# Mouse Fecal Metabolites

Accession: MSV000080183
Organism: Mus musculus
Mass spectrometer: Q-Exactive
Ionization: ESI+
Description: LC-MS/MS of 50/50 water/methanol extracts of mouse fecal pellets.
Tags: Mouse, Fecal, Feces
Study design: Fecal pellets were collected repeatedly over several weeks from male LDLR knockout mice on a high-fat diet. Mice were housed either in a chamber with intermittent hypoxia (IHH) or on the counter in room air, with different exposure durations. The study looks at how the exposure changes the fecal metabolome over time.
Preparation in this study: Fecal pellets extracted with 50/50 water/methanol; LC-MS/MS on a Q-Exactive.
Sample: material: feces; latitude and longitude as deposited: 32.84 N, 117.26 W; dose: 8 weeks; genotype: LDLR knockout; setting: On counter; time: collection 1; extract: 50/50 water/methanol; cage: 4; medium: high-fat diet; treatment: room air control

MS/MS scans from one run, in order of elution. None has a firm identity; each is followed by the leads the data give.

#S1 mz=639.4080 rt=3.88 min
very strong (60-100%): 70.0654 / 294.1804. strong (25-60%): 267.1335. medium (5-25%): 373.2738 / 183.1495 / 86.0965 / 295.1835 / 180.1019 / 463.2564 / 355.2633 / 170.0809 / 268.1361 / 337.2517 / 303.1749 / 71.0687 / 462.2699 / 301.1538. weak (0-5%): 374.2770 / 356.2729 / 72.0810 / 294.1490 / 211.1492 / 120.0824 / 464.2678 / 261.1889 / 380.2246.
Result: Small ions: 86.0965 C5H12N+, 70.0654 C4H8N+. Formula: undetermined. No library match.

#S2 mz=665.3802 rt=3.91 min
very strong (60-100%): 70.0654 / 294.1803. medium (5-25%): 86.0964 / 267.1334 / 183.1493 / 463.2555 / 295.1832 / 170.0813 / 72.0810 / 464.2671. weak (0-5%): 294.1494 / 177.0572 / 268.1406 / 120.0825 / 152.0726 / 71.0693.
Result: Small ions: 86.0964 C5H12N+, 72.0810 C4H10N+, 70.0654 C4H8N+. Formula: undetermined. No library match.

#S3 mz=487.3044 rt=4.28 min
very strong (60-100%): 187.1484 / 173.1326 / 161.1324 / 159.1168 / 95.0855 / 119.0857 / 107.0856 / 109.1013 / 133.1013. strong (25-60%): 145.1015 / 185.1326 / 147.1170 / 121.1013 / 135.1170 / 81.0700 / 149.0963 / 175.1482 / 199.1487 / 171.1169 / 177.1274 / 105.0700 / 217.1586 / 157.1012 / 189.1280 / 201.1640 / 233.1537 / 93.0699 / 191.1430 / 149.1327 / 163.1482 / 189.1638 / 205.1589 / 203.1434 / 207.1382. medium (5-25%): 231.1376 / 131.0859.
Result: Composition C29H43O6+; not identified further. A better scan would help confirm this.
Peaks:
  81.0700 C6H9+
  93.0699 C7H9+
  95.0855 C7H11+
  105.0700 C8H9+
  107.0856 C8H11+
  109.1013 C8H13+
  119.0857 C9H11+
  121.1013 C9H13+
  131.0859 C10H11+
  133.1013 C10H13+
  135.1170 C10H15+
  145.1015 C11H13+
  147.1170 C11H15+
  149.0963 C10H13O+
  149.1327 C11H17+
  157.1012 C12H13+
  159.1168 C12H15+
  161.1324 C12H17+
  163.1482 C12H19+
  171.1169 C13H15+
  173.1326 C13H17+
  175.1482 C13H19+
  177.1274 C12H17O+
  185.1326 C14H17+
  187.1484 C14H19+
  189.1280 C13H17O+
  189.1638 C14H21+
  191.1430 C13H19O+
  199.1487 C15H19+
  201.1640 C15H21+
  203.1434 C14H19O+
  205.1589 C14H21O+
  207.1382 C13H19O2+
  217.1586 C15H21O+
  231.1376 C15H19O2+
  233.1537 C15H21O2+
